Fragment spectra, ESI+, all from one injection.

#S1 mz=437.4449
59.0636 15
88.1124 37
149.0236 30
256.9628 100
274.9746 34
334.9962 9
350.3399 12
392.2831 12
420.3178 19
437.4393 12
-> Tentative composition C28H57N2O+. This scan alone may not settle the call. Some main peaks are unassigned, so the spectrum may be mixed. Elutes at 4.7 min.

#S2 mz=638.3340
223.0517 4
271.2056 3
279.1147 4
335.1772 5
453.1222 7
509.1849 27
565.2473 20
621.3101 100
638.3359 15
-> Tentative composition C33H54NO7P2+. Elutes at 4.8 min.
Ranked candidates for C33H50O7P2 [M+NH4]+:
- CC(C)(C)c1ccc(OP2OCC3(CO2)COP(=O)(Oc2ccc(C(C)(C)C)cc2C(C)(C)C)OC3)c(C(C)(C)C)c1: 0.39
- other: 0.61
Peak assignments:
- 453.1222 = C21H27O7P2+ (C12H27N lost)
- 509.1849 = C25H35O7P2+ (C8H19N lost)
- 565.2473 = C29H43O7P2+ (C4H11N lost)
- 621.3101 = C33H51O7P2+ (NH3 lost)
- 638.3359 = precursor

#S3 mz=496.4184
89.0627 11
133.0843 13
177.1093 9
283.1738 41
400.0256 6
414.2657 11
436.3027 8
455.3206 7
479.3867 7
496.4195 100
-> Tentative composition C26H58NO7+. This spectrum alone may not be enough to confirm it. Elutes at 4.9 min.

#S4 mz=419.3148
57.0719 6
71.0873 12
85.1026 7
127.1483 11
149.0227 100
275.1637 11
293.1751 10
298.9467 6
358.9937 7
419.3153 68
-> C26H43O4+; most likely C26H42O4 as [M+H]+. No structure assigned. This scan alone may not settle the call. Elutes at 5.0 min.
Ranked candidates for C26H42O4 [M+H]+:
- 2-(15-methylheptadecoxycarbonyl)benzoic acid, CCC(C)CCCCCCCCCCCCCCOC(=O)c1ccccc1C(=O)O: 0.04
- Diisononyl phthalate, CC(C)CCCCCCOC(=O)c1ccccc1C(=O)OCCCCCCC(C)C: 0.04
- bis(4,6-dimethylheptyl) benzene-1,2-dicarboxylate, CC(C)CC(C)CCCOC(=O)c1ccccc1C(=O)OCCCC(C)CC(C)C: 0.03
- other: 0.89
Peak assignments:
- 127.1483 = C9H19+
- 149.0227 = C8H5O3+
- 275.1637 = C17H23O3+ (C9H20O lost)
- 293.1751 = C17H25O4+ (C9H18 lost)
- 419.3153 = precursor

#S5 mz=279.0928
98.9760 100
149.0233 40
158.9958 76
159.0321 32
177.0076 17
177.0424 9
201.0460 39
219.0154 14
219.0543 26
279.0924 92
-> Composition C18H16OP+; not identified further. Some main peaks are unassigned, so the spectrum may be mixed. Elutes at 5.1 min.

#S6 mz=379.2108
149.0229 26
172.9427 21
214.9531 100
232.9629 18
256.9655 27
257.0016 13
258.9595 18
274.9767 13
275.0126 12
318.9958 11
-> Tentative composition C21H31O6+. Another ion of the same compound would help confirm this. Some main peaks are unassigned, so the spectrum may be mixed. Elutes at 5.2 min.

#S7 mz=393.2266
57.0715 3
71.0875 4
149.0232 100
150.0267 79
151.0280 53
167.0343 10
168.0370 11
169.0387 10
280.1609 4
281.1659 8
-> Tentative composition C22H33O6+. This spectrum alone may not be enough to confirm it. Elutes at 5.3 min.

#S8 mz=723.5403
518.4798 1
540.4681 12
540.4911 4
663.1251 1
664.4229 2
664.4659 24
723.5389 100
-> C39H77N2NaO6P+; most likely C39H77N2O6P as [M+Na]+. No structure assigned. Likely class: Sphingolipids. Elutes at 5.4 min.
Peak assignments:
- 664.4659 = C36H68NNaO6P+ (C3H9N lost)
- 723.5389 = precursor

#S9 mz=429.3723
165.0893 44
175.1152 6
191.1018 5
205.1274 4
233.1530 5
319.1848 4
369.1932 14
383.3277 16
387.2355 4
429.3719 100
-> Tentative composition C29H49O2+. This scan alone may not settle the call. Elutes at 5.5 min.

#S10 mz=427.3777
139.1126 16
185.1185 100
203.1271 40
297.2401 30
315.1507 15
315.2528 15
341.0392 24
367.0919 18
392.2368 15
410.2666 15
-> C26H51O4+; most likely C26H50O4 as [M+H]+. No structure assigned. Elutes at 5.6 min.

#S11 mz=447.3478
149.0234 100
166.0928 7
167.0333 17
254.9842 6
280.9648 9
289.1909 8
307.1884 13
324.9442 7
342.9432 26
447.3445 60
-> C28H47O4+; most likely C28H46O4 as [M+H]+. No structure assigned. Likely class: Benzene and substituted derivatives. Elutes at 5.6 min.
Peak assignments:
- 149.0234 = C8H5O3+
- 167.0333 = C8H7O4+
- 307.1884 = C18H27O4+ (C10H20 lost)
- 447.3445 = precursor

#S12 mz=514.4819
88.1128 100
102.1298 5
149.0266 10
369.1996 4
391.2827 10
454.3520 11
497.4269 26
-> Ranked ion formulas (unconfirmed): C31H64NO4+ (45% of fragment height). Low-mass fragments fit 88.1128 C5H14N+. Elutes at 5.7 min.

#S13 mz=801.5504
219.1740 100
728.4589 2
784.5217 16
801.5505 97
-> [M+NH4]+ of C48H69N3O6; best candidate, uncertain: Irganox 3114, CC(C)(C)c1cc(Cn2c(=O)n(Cc3cc(C(C)(C)C)c(O)c(C(C)(C)C)c3)c(=O)n(Cc3cc(C(C)(C)C)c(O)c(C(C)(C)C)c3)c2=O)cc(C(C)(C)C)c1O. Likely class: Benzene and substituted derivatives. Elutes at 5.7 min.
Ranked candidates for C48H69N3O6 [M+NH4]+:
- Irganox 3114, CC(C)(C)c1cc(Cn2c(=O)n(Cc3cc(C(C)(C)C)c(O)c(C(C)(C)C)c3)c(=O)n(Cc3cc(C(C)(C)C)c(O)c(C(C)(C)C)c3)c2=O)cc(C(C)(C)C)c1O: 0.65
- other: 0.35
Peak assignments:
- 219.1740 = C15H23O+
- 784.5217 = C48H70N3O6+ (NH3 lost)
- 801.5505 = precursor

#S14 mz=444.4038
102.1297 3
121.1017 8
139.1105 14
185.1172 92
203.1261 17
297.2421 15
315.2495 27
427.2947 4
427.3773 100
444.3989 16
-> Tentative composition C26H54NO4+. Another ion of the same compound would help confirm this. Elutes at 5.7 min.
Peak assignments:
- 121.1017 = C9H13+
- 185.1172 = C10H17O3+
- 427.3773 = C26H51O4+ (NH3 lost)

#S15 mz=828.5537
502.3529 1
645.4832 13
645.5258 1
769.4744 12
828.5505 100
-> Tentative composition C46H80NNaO8P+. This scan alone may not settle the call. Elutes at 6.0 min.
Peak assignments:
- 769.4744 = C43H71NaO8P+ (C3H9N lost)
- 828.5505 = precursor

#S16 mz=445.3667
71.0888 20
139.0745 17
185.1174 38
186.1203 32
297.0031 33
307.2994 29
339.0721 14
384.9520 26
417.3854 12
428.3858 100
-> Tentative composition C29H49O3+. This scan alone may not settle the call. Elutes at 6.0 min.

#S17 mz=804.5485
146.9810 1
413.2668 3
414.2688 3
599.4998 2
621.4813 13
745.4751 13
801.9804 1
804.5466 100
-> C44H80NNaO8P+; most likely C44H80NO8P as [M+Na]+. No structure assigned. Likely class: Glycerophospholipids. Elutes at 6.0 min.
Peak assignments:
- 146.9810 = C2H5NaO4P+
- 745.4751 = C41H71NaO8P+ (C3H9N lost)
- 804.5466 = precursor

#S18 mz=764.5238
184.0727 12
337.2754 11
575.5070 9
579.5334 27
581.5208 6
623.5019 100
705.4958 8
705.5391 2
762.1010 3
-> Tentative composition C43H75NO8P+. Likely class: Glycerophospholipids. This scan alone may not settle the call. Elutes at 6.1 min.
Peak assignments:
- 184.0727 = C5H15NO4P+
- 579.5334 = C37H71O4+ (C6H4NO4P lost)
- 623.5019 = C41H67O4+ (C2H8NO4P lost)

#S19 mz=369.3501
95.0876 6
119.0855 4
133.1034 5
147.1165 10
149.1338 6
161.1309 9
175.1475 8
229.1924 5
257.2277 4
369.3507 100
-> Composition C27H45+; not identified further. Elutes at 6.1 min.

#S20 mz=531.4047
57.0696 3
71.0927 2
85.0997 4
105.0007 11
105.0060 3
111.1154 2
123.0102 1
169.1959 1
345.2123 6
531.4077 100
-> Tentative composition C30H59O5S+. This scan alone may not settle the call. Elutes at 6.2 min.

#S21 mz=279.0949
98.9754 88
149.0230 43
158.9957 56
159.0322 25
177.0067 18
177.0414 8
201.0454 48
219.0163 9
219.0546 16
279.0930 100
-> Composition C18H16OP+; not identified further. Some main peaks are unassigned, so the spectrum may be mixed. Elutes at 6.2 min.

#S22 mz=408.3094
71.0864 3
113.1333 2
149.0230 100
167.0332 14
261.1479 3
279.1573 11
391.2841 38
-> C24H42NO4+; most likely C24H38O4 as [M+NH4]+. No structure assigned. Elutes at 6.2 min.
Ranked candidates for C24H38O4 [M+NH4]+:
- Bis(2-ethylhexyl) terephthalate, CCCCC(CC)COC(=O)c1ccc(C(=O)OCC(CC)CCCC)cc1: 0.30
- bis(2-ethylhexyl) benzene-1,3-dicarboxylate, CCCCC(CC)COC(=O)c1cccc(C(=O)OCC(CC)CCCC)c1: 0.09
- dioctyl benzene-1,4-dicarboxylate, CCCCCCCCOC(=O)c1ccc(C(=O)OCCCCCCCC)cc1: 0.06
- bis(6-methylheptyl) benzene-1,3-dicarboxylate, CC(C)CCCCCOC(=O)c1cccc(C(=O)OCCCCCC(C)C)c1: 0.04
- dioctyl benzene-1,3-dicarboxylate, CCCCCCCCOC(=O)c1cccc(C(=O)OCCCCCCCC)c1: 0.04
- other: 0.47
Peak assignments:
- 149.0230 = C8H5O3+
- 167.0332 = C8H7O4+
- 279.1573 = C16H23O4+ (C8H19N lost)
- 391.2841 = C24H39O4+ (NH3 lost)

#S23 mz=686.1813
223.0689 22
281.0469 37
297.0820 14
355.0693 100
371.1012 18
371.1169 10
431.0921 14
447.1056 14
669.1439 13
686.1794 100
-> Likely siloxane background ion. Elutes at 6.2 min.

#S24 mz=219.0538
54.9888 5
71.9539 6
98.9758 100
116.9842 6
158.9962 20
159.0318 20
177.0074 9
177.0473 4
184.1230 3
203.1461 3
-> Likely metal adduct ion. Elutes at 6.2 min.

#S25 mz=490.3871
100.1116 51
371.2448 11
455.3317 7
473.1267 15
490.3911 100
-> C30H52NO4+; most likely C30H51NO4 as [M+H]+. No structure assigned. This scan alone may not settle the call. Elutes at 6.3 min.
Peak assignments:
- 100.1116 = C6H14N+
- 490.3911 = precursor

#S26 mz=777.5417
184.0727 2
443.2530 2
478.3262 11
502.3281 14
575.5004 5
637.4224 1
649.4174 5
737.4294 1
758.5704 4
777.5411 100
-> A weak lead: PS 34:2, C40H74NO10P, [M+NH4]+. This scan alone may not settle the call. Elutes at 6.3 min.
Peak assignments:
- 184.0727 = C5H15NO4P+
- 478.3262 = C24H49NO6P+
- 502.3281 = C26H49NO6P+
- 637.4224 = C31H62N2O9P+ (C9H16O lost)
- 649.4174 = C32H62N2O9P+ (C8H16O lost)
- 777.5411 = precursor

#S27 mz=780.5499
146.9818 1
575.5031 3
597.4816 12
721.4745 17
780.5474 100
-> C42H80NNaO8P+; most likely C42H80NO8P as [M+Na]+. No structure assigned. This scan alone may not settle the call. Elutes at 6.3 min.
Peak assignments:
- 146.9818 = C2H5NaO4P+
- 721.4745 = C39H71NaO8P+ (C3H9N lost)
- 780.5474 = precursor

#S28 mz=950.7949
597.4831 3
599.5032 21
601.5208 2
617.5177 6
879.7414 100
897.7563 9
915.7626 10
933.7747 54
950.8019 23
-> Tentative composition C57H108NO9+. Elutes at 6.5 min.
Peak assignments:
- 879.7414 = C57H99O6+ (H9NO3 lost)
- 897.7563 = C57H101O7+ (2 H2O + NH3 lost)
- 915.7626 = C57H103O8+ (H2O + NH3 lost)
- 933.7747 = C57H105O9+ (NH3 lost)
- 950.8019 = precursor

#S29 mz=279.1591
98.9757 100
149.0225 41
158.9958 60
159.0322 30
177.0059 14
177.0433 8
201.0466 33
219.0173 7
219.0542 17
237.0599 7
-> Probably not a sample metabolite as such: calcium adduct ion, CaC10H27N2O4+. Elutes at 6.5 min.

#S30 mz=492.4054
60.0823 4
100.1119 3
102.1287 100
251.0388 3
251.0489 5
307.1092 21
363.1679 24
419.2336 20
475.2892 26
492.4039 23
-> Ranked ion formulas (unconfirmed): C30H54NO4+ (33% of fragment height). Low-mass fragments fit 102.1287 C6H16N+. Elutes at 6.6 min.

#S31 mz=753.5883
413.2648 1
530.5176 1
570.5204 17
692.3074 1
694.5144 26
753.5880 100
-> Likely the lipid SM 36:1;O2 (C41H83N2O6P, [M+Na]+). This scan alone may not settle the call. Elutes at 6.6 min.
Peak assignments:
- 694.5144 = C38H74NNaO6P+ (C3H9N lost)
- 753.5880 = precursor

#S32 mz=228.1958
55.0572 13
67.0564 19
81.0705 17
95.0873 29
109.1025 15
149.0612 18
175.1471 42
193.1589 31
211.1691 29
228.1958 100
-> Composition C13H26NO2+; not identified further. Elutes at 6.6 min.

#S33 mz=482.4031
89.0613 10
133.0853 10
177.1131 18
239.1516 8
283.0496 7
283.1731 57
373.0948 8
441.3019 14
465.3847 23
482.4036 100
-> Tentative composition C25H56NO7+. This spectrum alone may not be enough to confirm it. Elutes at 6.6 min.
Ranked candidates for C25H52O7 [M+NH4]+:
- CCCCCCCCCCCCCOCCOCCOCCOCCOCCOCCO: 0.11
- CCCCCCCCCCCC(C)OCCOCCOCCOCCOCCOCCO (in silico): 0.04
- other: 0.85
Peak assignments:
- 283.1731 = C12H27O7+ (C13H29N lost)
- 482.4036 = precursor

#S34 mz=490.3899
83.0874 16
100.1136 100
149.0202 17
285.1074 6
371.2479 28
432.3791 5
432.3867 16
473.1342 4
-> Tentative composition C30H52NO4+. This scan alone may not settle the call. Elutes at 6.6 min.

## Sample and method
Run type: pooled QC
Data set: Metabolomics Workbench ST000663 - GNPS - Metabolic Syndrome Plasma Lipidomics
